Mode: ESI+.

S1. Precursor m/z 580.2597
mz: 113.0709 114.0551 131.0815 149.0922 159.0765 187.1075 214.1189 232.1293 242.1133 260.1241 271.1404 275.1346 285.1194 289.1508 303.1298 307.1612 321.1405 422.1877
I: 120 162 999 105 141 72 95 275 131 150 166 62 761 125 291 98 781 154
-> Fragments with one fitting formula: 159.0765 C6H11N2O3+, 149.0922 C5H13N2O3+, 131.0815 C5H11N2O2+, 114.0551 C5H8NO2+, 113.0709 C5H9N2O+. Formula: undetermined. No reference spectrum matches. tR 37 s.

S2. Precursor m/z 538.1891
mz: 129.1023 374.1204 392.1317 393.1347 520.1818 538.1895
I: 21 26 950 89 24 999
label: - - [C17H23NNaO8+] - - [precursor]
-> Ion C23H33NNaO12+, likely [M+Na]+ of C23H33NO12; structure open. tR 82 s.

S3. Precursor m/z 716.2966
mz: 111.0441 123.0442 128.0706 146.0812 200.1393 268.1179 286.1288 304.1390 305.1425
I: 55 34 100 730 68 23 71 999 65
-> Fragments with one fitting formula: 146.0812 C6H12NO3+, 111.0441 C6H7O2+. Formula: undetermined. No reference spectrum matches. tR 88 s.

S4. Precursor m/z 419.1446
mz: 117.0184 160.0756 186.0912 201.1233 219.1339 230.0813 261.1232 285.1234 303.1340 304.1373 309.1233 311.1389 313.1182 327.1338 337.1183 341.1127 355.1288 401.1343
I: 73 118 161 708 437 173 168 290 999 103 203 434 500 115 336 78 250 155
label: [C4H5O4+] [C10H10NO+] [C12H12NO+] [C9H17N2O3+] - [C13H12NO3+] [C14H17N2O3+] [C16H17N2O3+] [C16H19N2O4+] - [C18H17N2O3+] [C18H19N2O3+] [C17H17N2O4+] [C18H19N2O4+ loss of C2H4O4] [C19H17N2O4+ loss of CH6O4] [C18H17N2O5+ loss of C2H6O3] [C19H19N2O5+ loss of CH2O2 + H2O] [C20H21N2O7+ loss of H2O]
-> Ion C20H23N2O8+, likely [M+H]+ of C20H22N2O8; structure open. tR 89 s.

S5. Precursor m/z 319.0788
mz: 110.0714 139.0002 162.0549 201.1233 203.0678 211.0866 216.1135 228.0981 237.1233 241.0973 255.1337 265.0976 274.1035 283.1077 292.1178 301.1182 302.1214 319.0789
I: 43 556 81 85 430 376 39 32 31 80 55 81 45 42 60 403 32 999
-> Composition C14H16NaO7+; not identified further. This ion alone may not settle the call. tR 90 s.

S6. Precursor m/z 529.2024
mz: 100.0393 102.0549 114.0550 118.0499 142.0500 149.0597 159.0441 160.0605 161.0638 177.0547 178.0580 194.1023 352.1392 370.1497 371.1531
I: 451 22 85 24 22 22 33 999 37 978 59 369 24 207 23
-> Tentative formulas, best first: C23H33N2O12+ 0.54. Assuming C23H33N2O12+: fragments: 370.1497 C17H24NO8+, 194.1023 C7H16NO5+, 177.0547 C10H9O3+, 160.0605 C6H10NO4+, 114.0550 C5H8NO2+, 100.0393 C4H6NO2+. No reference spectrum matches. tR 101 s.

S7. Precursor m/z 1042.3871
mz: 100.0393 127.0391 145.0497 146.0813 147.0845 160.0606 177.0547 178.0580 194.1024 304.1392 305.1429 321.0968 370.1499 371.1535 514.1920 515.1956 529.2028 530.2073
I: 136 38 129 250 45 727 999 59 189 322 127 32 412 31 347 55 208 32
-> Fragments with one fitting formula: 146.0813 C6H12NO3+, 100.0393 C4H6NO2+. Formula: undetermined. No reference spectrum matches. tR 104 s.

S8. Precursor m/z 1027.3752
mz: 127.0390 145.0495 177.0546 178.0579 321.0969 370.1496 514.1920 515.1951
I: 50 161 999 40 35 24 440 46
label: [C6H7O3+] [C6H9O4+] [C10H9O3+] - - - [C23H32NO12+] -
-> Tentative composition C46H63N2O24+. tR 107 s.
Structure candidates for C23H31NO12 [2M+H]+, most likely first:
- Methoxyhygromycin A, COC1C(O)C(O)C(NC(=O)C(C)=Cc2ccc(OC3OC(C(C)=O)C(O)C3O)c(O)c2)C(O)C1O, p=0.30
- none of these, p=0.70

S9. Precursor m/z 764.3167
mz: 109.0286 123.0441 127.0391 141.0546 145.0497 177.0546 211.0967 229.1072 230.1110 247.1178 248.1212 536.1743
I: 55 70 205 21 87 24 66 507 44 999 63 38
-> Fragments with one fitting formula: 127.0391 C6H7O3+, 123.0441 C7H7O2+, 109.0286 C6H5O2+. Formula: undetermined. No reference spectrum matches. tR 111 s.

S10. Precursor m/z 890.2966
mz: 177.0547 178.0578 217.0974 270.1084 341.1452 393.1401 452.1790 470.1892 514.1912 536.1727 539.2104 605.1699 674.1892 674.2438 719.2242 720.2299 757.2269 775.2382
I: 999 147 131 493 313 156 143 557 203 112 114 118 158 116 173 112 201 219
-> Formula: undetermined. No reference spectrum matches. tR 112 s.

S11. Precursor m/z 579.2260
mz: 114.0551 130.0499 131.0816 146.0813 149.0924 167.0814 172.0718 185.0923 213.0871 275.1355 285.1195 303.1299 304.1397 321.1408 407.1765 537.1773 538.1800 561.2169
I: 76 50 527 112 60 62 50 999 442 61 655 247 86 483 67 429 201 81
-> Mass differences fit C3H6 to 537.1773. Fragments with one fitting formula: 146.0813 C6H12NO3+, 131.0816 C5H11N2O2+, 114.0551 C5H8NO2+. Tentative formulas, best first: C21H35N6O13+ 0.18. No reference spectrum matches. tR 115 s.

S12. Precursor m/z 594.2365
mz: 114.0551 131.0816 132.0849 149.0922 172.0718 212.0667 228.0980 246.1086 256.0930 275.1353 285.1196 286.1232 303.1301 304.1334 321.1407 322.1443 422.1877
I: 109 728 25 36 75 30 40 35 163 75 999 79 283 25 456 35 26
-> Fragments with one fitting formula: 131.0816 C5H11N2O2+, 114.0551 C5H8NO2+. Tentative formulas, best first: C20H40N3O17+ 0.28. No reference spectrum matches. tR 116 s.

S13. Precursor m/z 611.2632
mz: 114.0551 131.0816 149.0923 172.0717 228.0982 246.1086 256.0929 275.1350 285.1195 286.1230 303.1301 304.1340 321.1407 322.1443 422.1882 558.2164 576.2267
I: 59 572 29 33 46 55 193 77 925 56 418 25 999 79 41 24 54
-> Fragments with one fitting formula: 131.0816 C5H11N2O2+, 114.0551 C5H8NO2+. Formula: undetermined. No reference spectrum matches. tR 117 s.

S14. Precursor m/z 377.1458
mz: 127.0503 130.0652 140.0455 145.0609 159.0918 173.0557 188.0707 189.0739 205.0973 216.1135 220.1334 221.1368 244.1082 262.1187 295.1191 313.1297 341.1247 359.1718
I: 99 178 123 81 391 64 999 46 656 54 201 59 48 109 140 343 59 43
label: [C5H7N2O2+] [C9H8N+] [C5H6N3O2+] [C5H9N2O3+] [C10H11N2+] [C6H9N2O4+] [C11H10NO2+] - [C11H13N2O2+] [C12H14N3O+] [C13H18NO2+] - [C13H14N3O2+] [C13H16N3O3+] - [C16H17N4O3+ loss of CH2O2 + H2O] [C17H17N4O4+ loss of 2 H2O] -
-> Likely NC(CC(=O)O)C(=O)NCC(=O)NC(Cc1c[nH]c2ccccc12)C(=O)O or a close isomer (C17H20N4O6, [M+H]+). tR 119 s.
Structure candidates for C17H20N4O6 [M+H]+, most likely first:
- NC(CC(=O)O)C(=O)NCC(=O)NC(Cc1c[nH]c2ccccc12)C(=O)O, p=0.73
- none of these, p=0.27

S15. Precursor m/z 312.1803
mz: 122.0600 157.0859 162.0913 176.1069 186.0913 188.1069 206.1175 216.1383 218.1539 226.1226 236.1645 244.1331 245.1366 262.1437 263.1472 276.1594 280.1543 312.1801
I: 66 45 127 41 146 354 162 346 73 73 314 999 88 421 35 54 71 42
label: [C7H8NO+] [C8H13O3+] [C10H12NO+] [C11H14NO+] - - [C12H16NO2+] [C14H18NO+ loss of C2H8O4] [C14H20NO+ loss of C2H6O4] [C15H16NO+ loss of CH10O4] [C14H22NO2+ loss of C2H4O3] [C15H18NO2+ loss of CH8O3] - [C15H20NO3+ loss of CH6O2] - [C16H22NO3+ loss of 2 H2O] [C15H22NO4+ loss of CH4O] [precursor]
-> Ion C16H26NO5+, likely [M+H]+ of C16H25NO5; structure open. tR 124 s.

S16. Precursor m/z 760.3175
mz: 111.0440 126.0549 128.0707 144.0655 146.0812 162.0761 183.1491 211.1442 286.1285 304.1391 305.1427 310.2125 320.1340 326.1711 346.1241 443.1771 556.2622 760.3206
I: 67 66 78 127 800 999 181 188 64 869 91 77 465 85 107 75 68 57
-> Fragments with one fitting formula: 146.0812 C6H12NO3+, 144.0655 C6H10NO3+, 128.0707 C6H10NO2+. Formula: undetermined. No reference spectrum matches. tR 131 s.

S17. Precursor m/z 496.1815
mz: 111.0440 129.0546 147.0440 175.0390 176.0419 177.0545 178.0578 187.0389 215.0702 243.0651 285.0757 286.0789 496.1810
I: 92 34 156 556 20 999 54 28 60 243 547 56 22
label: [C6H7O2+] - [C9H7O2+] [C10H7O3+] - [C10H9O3+] - - [C13H11O3+] [C14H11O4+] [C16H13O5+] - [precursor]
-> Tentative composition C23H30NO11+. tR 131 s.

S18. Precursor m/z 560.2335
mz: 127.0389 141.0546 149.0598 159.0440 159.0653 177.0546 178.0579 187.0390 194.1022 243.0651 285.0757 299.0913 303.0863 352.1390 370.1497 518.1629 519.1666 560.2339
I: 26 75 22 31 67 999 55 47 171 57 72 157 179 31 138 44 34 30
label: - [C7H9O3+] - - [C7H11O4+] [C10H9O3+] - [C11H7O3+] [C7H16NO5+] [C14H11O4+] [C16H13O5+] [C17H15O5+] [C16H15O6+] - [C17H24NO8+] - - [precursor]
-> Ion C25H38NO13+, likely [M+NH4]+ of C25H34O13; structure open. tR 132 s.

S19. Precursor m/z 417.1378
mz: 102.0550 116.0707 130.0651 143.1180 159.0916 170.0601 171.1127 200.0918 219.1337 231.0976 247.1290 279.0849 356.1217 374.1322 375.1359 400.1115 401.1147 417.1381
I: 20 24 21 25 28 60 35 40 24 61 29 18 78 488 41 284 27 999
label: [C4H8NO2+] [C5H10NO2+] [C9H8N+] [C7H15N2O+] [C10H11N2+] [C11H8NO+] [C8H15N2O2+] [C9H14NO4+] [C9H19N2O4+] [C9H15N2O5+] [C10H19N2O5+] - [C16H19N3NaO5+ loss of CH3NO2] [C16H21N3NaO6+ loss of HNCO] - [C17H19N3NaO7+ loss of NH3] - [precursor]
-> Ion C17H22N4NaO7+, likely [M+Na]+ of C17H22N4O7; structure open. tR 133 s.

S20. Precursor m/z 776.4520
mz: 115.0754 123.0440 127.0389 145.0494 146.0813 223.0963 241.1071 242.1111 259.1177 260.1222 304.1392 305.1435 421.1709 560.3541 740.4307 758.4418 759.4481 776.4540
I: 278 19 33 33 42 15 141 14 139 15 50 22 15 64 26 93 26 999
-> Mass differences fit H2O to 758.4418. Fragments with one fitting formula: 146.0813 C6H12NO3+, 115.0754 C6H11O2+. Formula: undetermined. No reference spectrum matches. tR 134 s.

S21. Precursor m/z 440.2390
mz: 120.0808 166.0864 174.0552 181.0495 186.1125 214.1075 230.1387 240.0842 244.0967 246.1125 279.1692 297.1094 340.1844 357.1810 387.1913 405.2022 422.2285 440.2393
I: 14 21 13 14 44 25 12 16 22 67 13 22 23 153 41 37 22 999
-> Mass differences fit H2O to 422.2285, H2O + NH3 to 405.2022. Fragments with one fitting formula: 120.0808 C8H10N+. Formula: undetermined. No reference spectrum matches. tR 134 s.

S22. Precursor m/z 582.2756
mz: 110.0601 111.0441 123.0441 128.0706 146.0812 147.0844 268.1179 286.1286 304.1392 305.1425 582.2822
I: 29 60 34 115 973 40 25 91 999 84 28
label: - [C6H7O2+] - [C6H10NO2+] [C6H12NO3+] - - - - - -
-> Tentative composition C24H41N5NaO10+. This ion alone may not settle the call. tR 135 s.

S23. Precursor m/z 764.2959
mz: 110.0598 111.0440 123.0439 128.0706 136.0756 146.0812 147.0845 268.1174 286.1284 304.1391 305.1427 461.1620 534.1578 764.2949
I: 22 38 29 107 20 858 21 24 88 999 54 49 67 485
label: - - - [C6H10NO2+] - [C6H12NO3+] - - [C13H20NO6+] [C13H22NO7+] - - - [precursor]
-> Tentative composition C33H50NO19+. Likely class: Organooxygen compounds. tR 136 s.

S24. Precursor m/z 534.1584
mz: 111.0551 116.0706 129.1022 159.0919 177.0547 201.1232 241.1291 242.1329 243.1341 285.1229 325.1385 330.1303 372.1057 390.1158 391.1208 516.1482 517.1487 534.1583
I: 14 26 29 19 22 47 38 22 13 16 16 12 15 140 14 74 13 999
label: - [C5H10NO2+] - - [C10H9O3+] - [C9H21O7+] - - - - [C16H21NNaO5+] [C17H19NNaO7+] [C17H21NNaO8+] - [C23H27NNaO11+ loss of H2O] - [precursor]
-> Tentatively Hygromycin A, CC(=O)C1OC(Oc2ccc(C=C(C)C(=O)NC3C(O)C(O)C4OCOC4C3O)cc2O)C(O)C1O or a related isomer (C23H29NO12, [M+Na]+). This scan alone may not settle the call. tR 137 s.
Structure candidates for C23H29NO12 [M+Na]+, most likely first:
- Hygromycin A, CC(=O)C1OC(Oc2ccc(C=C(C)C(=O)NC3C(O)C(O)C4OCOC4C3O)cc2O)C(O)C1O, p=0.59
- CC(=O)C1OC(Oc2cc(C=C(C)C(=O)NC3C(O)C(O)C4OCOC4C3O)ccc2O)C(O)C1O, p=0.04
- CC(=O)C1OC(Oc2ccc(C=C(C)C(=O)NC3C(O)C(O)C(O)C4OCOC34)cc2O)C(O)C1O, p=0.03
- none of these, p=0.34

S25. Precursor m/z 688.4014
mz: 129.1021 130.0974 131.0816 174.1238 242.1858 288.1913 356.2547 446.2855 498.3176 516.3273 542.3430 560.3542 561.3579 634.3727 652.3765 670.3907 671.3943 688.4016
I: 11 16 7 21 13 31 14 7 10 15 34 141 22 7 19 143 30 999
label: [C6H13N2O+] [C5H12N3O+] [C5H11N2O2+] [C7H16N3O2+] [C12H24N3O2+] [C13H26N3O4+] - - - - - [C28H46N7O5+] - [C34H48N7O5+ loss of 3 H2O] - [C34H52N7O7+ loss of H2O] - [precursor]
-> Tentative composition C34H54N7O8+. This ion alone may not settle the call. tR 138 s.

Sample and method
Sample origin: Streptomyces sp.
Instrument: Q Exactive
Method: C18 reversed phase, positive mode DDA, Q Exactive
Medium: ISP-2 agar
Time: 14 days
Material: culture extract
Extract: methanol
Study: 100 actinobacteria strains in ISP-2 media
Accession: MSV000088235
